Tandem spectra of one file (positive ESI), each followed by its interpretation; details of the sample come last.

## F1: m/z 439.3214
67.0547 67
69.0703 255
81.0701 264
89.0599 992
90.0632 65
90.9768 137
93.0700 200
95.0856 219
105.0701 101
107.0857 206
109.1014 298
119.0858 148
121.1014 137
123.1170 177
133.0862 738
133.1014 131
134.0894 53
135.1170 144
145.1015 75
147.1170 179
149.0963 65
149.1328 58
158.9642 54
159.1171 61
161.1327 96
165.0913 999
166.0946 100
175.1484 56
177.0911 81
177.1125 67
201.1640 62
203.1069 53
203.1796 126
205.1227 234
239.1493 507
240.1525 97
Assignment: Best ion formula, uncertain: C29H43O3+. Class: Prenol lipids. Retention 366 s.
Peak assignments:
- 67.0547: C5H7+
- 69.0703: C5H9+
- 81.0701: C6H9+
- 93.0700: C7H9+
- 95.0856: C7H11+
- 105.0701: C8H9+
- 107.0857: C8H11+
- 109.1014: C8H13+
- 119.0858: C9H11+
- 121.1014: C9H13+
- 123.1170: C9H15+
- 133.1014: C10H13+
- 135.1170: C10H15+
- 145.1015: C11H13+
- 147.1170: C11H15+
- 149.0963: C10H13O+
- 149.1328: C11H17+
- 159.1171: C12H15+
- 161.1327: C12H17+
- 165.0913: C10H13O2+
- 175.1484: C13H19+
- 177.0911: C11H13O2+
- 201.1640: C15H21+
- 203.1069: C13H15O2+
- 203.1796: C15H23+
- 205.1227: C13H17O2+

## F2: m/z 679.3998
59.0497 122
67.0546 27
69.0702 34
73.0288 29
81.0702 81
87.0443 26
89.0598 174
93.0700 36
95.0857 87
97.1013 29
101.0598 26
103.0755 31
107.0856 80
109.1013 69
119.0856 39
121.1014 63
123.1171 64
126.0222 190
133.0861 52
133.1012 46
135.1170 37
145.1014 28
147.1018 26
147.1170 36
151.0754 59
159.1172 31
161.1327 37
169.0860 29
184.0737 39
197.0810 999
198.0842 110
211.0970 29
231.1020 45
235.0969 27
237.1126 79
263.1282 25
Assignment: Best ion formula, uncertain: C36H59N2O8S+. Retention 367 s.
Peak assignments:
- 59.0497: C3H7O+
- 81.0702: C6H9+
- 95.0857: C7H11+
- 107.0856: C8H11+
- 109.1013: C8H13+
- 121.1014: C9H13+
- 123.1171: C9H15+
- 126.0222: C2H8NO3S+
- 133.1012: C10H13+
- 151.0754: C9H11O2+
- 197.0810: C10H13O4+
- 231.1020: C14H15O3+
- 237.1126: C13H17O4+

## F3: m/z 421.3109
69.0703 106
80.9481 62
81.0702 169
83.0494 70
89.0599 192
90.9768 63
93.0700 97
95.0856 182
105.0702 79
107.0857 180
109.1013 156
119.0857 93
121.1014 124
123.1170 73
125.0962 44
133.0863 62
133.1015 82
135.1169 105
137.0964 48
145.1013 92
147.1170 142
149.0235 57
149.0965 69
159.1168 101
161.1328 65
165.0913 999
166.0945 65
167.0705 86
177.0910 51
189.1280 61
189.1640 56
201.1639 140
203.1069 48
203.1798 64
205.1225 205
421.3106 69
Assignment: Best ion formula, uncertain: C29H41O2+. Retention 367 s.
Peak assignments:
- 69.0703: C5H9+
- 81.0702: C6H9+
- 83.0494: C5H7O+
- 93.0700: C7H9+
- 95.0856: C7H11+
- 105.0702: C8H9+
- 107.0857: C8H11+
- 109.1013: C8H13+
- 119.0857: C9H11+
- 121.1014: C9H13+
- 123.1170: C9H15+
- 125.0962: C8H13O+
- 133.1015: C10H13+
- 135.1169: C10H15+
- 137.0964: C9H13O+
- 145.1013: C11H13+
- 147.1170: C11H15+
- 149.0965: C10H13O+
- 159.1168: C12H15+
- 161.1328: C12H17+
- 165.0913: C10H13O2+
- 177.0910: C11H13O2+
- 189.1280: C13H17O+
- 189.1640: C14H21+
- 201.1639: C15H21+
- 203.1069: C13H15O2+
- 203.1798: C15H23+
- 205.1225: C13H17O2+
- 421.3106: precursor
Chance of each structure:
- CC(C)=CCCC(C)=CC=CC(C)=CC=CC1(C)CCc2c(C)c(O)c(C)c(C)c2O1 as [M+H]+, p=19%
- COc1cc(C)c(OC)c(CC=C(C)CC(O)C=C(C)CCC=C(C)C(O)CC=C(C)C)c1 as [M+H-2H2O]+ (in silico), p=5%
- CC(=CCCC(C)=CCCC1(C)CCc2c(C)c(O)c(C)c(C)c2O1)CCC=C(CO)CO as [M+H-2H2O]+, p=3%
- not listed, p=73%

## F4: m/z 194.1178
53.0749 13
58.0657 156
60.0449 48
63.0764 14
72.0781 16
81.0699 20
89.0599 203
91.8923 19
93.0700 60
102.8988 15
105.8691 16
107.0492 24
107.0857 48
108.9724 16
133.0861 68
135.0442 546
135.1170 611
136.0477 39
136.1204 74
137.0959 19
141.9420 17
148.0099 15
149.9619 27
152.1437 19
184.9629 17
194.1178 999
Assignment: Best ion formula, uncertain: C11H16NO2+. Retention 369 s.
Peak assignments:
- 58.0657: C3H8N+
- 60.0449: C2H6NO+
- 93.0700: C7H9+
- 107.0857: C8H11+
- 135.0442: C8H7O2+
- 135.1170: C10H15+
- 194.1178: precursor
Chance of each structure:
- (3-carboxyphenyl)methyl-trimethylazanium, C[N+](C)(C)Cc1cccc(C(=O)O)c1 as [M]+, p=30%
- (4-carboxyphenyl)methyl-trimethylazanium, C[N+](C)(C)Cc1ccc(C(=O)O)cc1 as [M]+, p=17%
- 1,3-Benzodioxolylbutanamine, CCC(N)Cc1ccc2c(c1)OCO2 as [M+H]+, p=7%
- not listed, p=46%

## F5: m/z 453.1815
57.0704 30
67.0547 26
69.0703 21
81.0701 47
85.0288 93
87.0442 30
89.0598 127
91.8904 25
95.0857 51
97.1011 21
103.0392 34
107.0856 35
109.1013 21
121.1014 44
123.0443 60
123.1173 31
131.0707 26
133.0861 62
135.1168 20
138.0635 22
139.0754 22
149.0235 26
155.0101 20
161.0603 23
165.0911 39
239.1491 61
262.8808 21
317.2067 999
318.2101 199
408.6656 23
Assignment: Fragments with one fitting formula: 133.0861 C6H13O3+, 123.0443 C7H7O2+, 95.0857 C7H11+, 89.0598 C4H9O2+, 85.0288 C4H5O2+. Retention 369 s.

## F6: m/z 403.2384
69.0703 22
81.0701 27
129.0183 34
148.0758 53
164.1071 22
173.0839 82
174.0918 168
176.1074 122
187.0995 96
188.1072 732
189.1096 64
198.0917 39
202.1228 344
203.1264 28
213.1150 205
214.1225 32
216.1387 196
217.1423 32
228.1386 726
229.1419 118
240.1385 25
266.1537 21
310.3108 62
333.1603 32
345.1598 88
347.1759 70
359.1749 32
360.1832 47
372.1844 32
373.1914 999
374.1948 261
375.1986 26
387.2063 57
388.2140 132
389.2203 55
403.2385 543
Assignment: Formula candidates: C26H31N2O2+, score 0.85. Top candidate: [M+H]+ of C26H30N2O2. If C26H31N2O2+: main product ions: 387.2063 C25H27N2O2+, 373.1914 C24H25N2O2+, 347.1759 C22H23N2O2+, 345.1598 C22H21N2O2+, 228.1386 C15H18NO+, 216.1387 C14H18NO+, 202.1228 C13H16NO+, 188.1072 C12H14NO+, 176.1074 C11H14NO+, 174.0918 C11H12NO+, 148.0758 C9H10NO+. Retention 370 s.

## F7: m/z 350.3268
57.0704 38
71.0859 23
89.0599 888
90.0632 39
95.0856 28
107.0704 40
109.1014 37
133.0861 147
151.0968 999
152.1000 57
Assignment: [M+NH4]+ of C19H40O4; a weak lead is 2-[2-(2-tridecoxyethoxy)ethoxy]ethanol, CCCCCCCCCCCCCOCCOCCOCCO or something close to it. Class: Organooxygen compounds. Retention 370 s.
Peak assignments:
- 151.0968: C6H15O4+
Chance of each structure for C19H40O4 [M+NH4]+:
- 2-[2-(2-tridecoxyethoxy)ethoxy]ethanol, CCCCCCCCCCCCCOCCOCCOCCO, p=50%
- 2-[2-(2-tridecan-2-yloxyethoxy)ethoxy]ethanol, CCCCCCCCCCCC(C)OCCOCCOCCO, p=9%
- not listed, p=41%

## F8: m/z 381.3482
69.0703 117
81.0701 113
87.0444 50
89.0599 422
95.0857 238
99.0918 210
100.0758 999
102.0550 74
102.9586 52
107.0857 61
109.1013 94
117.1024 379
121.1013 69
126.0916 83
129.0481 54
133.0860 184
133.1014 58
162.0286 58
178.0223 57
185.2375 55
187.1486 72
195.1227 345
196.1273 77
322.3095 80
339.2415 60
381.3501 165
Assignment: Ion C23H45N2O2+, likely [M+H]+ of C23H44N2O2; structure open. Retention 371 s.
Peak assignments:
- 69.0703: C5H9+
- 81.0701: C6H9+
- 87.0444: C4H7O2+
- 95.0857: C7H11+
- 99.0918: C5H11N2+
- 100.0758: C5H10NO+
- 102.0550: C4H8NO2+
- 107.0857: C8H11+
- 109.1013: C8H13+
- 117.1024: C5H13N2O+
- 121.1013: C9H13+
- 126.0916: C7H12NO+
- 133.1014: C10H13+
- 187.1486: C14H19+
- 381.3501: precursor
Chance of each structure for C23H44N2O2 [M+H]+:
- CCCCCCCCC=CCCCCCCCC(=O)NCCCNC(C)=O (in silico), p=18%
- not listed, p=82%

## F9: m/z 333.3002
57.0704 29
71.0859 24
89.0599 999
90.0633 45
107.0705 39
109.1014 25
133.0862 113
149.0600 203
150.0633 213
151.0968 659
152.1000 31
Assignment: [M+H]+ of C19H40O4; a weak lead is 2-[2-(2-tridecoxyethoxy)ethoxy]ethanol, CCCCCCCCCCCCCOCCOCCOCCO or something close to it. Class: Organooxygen compounds. Retention 371 s.
Peak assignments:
- 151.0968: C6H15O4+
Chance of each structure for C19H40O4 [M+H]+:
- 2-[2-(2-tridecoxyethoxy)ethoxy]ethanol, CCCCCCCCCCCCCOCCOCCOCCO, p=68%
- not listed, p=32%

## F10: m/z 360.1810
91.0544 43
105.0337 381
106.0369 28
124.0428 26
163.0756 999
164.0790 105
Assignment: Tentatively Di(propylene glycol) dibenzoate, CC(COCC(C)OC(=O)c1ccccc1)OC(=O)c1ccccc1 (C20H22O5, [M+NH4]+). Class: Benzene and substituted derivatives. Retention 372 s.
Peak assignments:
- 91.0544: C7H7+
- 105.0337: C7H5O+
- 163.0756: C10H11O2+
Chance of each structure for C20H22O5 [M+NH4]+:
- Di(propylene glycol) dibenzoate, CC(COCC(C)OC(=O)c1ccccc1)OC(=O)c1ccccc1, p=62%
- 2-(2-benzoyloxypropoxy)propyl benzoate, CC(COC(=O)c1ccccc1)OCC(C)OC(=O)c1ccccc1, p=14%
- 2-(1-benzoyloxypropan-2-yloxy)propyl benzoate, CC(COC(=O)c1ccccc1)OC(C)COC(=O)c1ccccc1, p=6%
- 3-(3-benzoyloxypropoxy)propyl benzoate, O=C(OCCCOCCCOC(=O)c1ccccc1)c1ccccc1, p=4%
- not listed, p=14%

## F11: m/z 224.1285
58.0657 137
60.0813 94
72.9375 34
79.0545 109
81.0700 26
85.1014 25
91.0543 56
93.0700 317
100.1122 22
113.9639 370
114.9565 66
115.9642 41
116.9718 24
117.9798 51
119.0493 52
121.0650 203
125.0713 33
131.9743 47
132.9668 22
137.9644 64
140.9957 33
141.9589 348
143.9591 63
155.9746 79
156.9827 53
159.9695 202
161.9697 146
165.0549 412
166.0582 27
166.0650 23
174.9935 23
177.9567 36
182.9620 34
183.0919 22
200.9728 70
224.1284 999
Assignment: Ion formula C12H18NO3+; adduct and structure open. Retention 372 s.

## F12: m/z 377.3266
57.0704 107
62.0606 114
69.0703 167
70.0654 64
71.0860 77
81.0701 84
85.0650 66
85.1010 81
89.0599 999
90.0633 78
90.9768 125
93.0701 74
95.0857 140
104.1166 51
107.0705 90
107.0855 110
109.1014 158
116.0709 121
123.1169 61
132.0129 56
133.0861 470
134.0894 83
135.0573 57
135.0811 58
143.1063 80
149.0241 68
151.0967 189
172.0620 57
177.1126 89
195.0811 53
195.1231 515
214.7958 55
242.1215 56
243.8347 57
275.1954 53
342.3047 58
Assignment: [M+H]+ of C21H44O5; a weak lead is 2-[2-[2-(2-tridecoxyethoxy)ethoxy]ethoxy]ethanol, CCCCCCCCCCCCCOCCOCCOCCOCCO or something close to it. Class: Organooxygen compounds. Retention 373 s.
Peak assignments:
- 57.0704: C4H9+
- 69.0703: C5H9+
- 71.0860: C5H11+
- 81.0701: C6H9+
- 85.0650: C5H9O+
- 85.1010: C6H13+
- 93.0701: C7H9+
- 95.0857: C7H11+
- 107.0705: C4H11O3+
- 107.0855: C8H11+
- 109.1014: C8H13+
- 123.1169: C9H15+
- 135.0811: C9H11O+
- 143.1063: C8H15O2+
- 151.0967: C6H15O4+
- 195.1231: C8H19O5+
Chance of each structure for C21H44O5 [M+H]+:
- 2-[2-[2-(2-tridecoxyethoxy)ethoxy]ethoxy]ethanol, CCCCCCCCCCCCCOCCOCCOCCOCCO, p=56%
- not listed, p=44%

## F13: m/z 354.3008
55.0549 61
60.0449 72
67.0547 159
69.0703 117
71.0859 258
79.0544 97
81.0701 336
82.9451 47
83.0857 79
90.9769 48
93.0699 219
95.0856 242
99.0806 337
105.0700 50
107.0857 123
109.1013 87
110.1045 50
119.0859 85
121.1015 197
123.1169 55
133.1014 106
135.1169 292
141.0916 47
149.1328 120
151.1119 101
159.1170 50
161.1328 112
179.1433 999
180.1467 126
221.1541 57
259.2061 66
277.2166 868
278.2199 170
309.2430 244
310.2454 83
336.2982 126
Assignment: A weak lead: FA 20:3;O methyl ester, C21H36O3, [M+NH4]+. Retention 374 s.
Peak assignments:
- 55.0549: C4H7+
- 67.0547: C5H7+
- 69.0703: C5H9+
- 71.0859: C5H11+
- 79.0544: C6H7+
- 81.0701: C6H9+
- 83.0857: C6H11+
- 93.0699: C7H9+
- 95.0856: C7H11+
- 99.0806: C6H11O+
- 105.0700: C8H9+
- 107.0857: C8H11+
- 109.1013: C8H13+
- 119.0859: C9H11+
- 121.1015: C9H13+
- 123.1169: C9H15+
- 133.1014: C10H13+
- 135.1169: C10H15+
- 141.0916: C8H13O2+
- 149.1328: C11H17+
- 151.1119: C10H15O+
- 159.1170: C12H15+
- 161.1328: C12H17+
- 179.1433: C12H19O+
- 259.2061: C18H27O+
- 277.2166: C18H29O2+
- 309.2430: C19H33O3+

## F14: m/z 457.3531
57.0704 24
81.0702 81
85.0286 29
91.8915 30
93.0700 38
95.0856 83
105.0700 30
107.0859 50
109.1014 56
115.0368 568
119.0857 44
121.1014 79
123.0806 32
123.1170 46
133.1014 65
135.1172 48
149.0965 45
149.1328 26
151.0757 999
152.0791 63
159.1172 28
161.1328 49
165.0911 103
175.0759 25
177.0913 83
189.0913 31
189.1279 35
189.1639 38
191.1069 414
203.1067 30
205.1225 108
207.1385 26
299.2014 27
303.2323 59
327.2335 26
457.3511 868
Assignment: Fragments with one fitting formula: 151.0757 C9H11O2+, 133.1014 C10H13+, 121.1014 C9H13+, 109.1014 C8H13+, 107.0859 C8H11+, 95.0856 C7H11+, 81.0702 C6H9+. Retention 374 s.

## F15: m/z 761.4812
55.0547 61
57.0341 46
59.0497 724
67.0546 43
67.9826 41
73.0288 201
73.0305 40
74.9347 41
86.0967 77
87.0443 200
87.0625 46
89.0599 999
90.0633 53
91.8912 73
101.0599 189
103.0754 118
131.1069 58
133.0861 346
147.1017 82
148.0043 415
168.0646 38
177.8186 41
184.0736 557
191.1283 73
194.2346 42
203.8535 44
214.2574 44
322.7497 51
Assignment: Fragments with one fitting formula: 147.1017 C7H15O3+, 133.0861 C6H13O3+, 131.1069 C7H15O2+, 103.0754 C5H11O2+, 101.0599 C5H9O2+, 89.0599 C4H9O2+, 87.0443 C4H7O2+, 86.0967 C5H12N+, 73.0288 C3H5O2+, 59.0497 C3H7O+, 55.0547 C4H7+. Often a marker: 133.0861 (polyethylene glycol unit), 89.0599 (polyethylene glycol unit); isomers are possible. Retention 375 s.

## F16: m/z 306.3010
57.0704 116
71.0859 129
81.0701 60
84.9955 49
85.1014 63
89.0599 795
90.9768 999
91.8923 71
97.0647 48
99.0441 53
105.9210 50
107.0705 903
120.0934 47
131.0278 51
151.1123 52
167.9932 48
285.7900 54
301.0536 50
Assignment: Ion formula C17H40NO3+; adduct and structure open. Retention 375 s.
Peak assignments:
- 57.0704: C4H9+
- 71.0859: C5H11+
- 81.0701: C6H9+
- 85.1014: C6H13+
- 97.0647: C6H9O+
- 107.0705: C4H11O3+

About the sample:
Organism: Mus musculus
Acquired on: Q Exactive
Run details: material: feces; method: C18 positive mode DDA Q Exactive
Study: Maternal Infant Mouse Antibiotics
